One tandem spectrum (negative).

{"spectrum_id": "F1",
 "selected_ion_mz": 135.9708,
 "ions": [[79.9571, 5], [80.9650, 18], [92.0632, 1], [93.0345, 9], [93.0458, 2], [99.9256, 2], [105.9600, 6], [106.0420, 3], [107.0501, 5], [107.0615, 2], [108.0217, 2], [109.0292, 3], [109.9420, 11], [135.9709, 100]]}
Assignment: Ion formula probably C2H2NO4S-. RT 428 s. CE 77.

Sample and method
Study organism: Mus musculus
Mass spectrometer: Thermo Q Exactive Orbitrap
Preparation in this study: Stool homogenized in 50% acetonitrile, extracted with cold methanol containing labelled internal standards; 10 uL injected on HILIC (ZIC-pHILIC) LC-MS, Q Exactive Orbitrap, full scan with polarity switching, 85-1275 m/z; IDEOM processing.
Sample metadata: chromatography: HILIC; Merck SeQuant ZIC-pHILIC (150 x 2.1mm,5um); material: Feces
Project: Human to mouse microbiota transfer model demonstrates disease-modifying effects of the short-chain fatty acid biotherapy modified microbiota
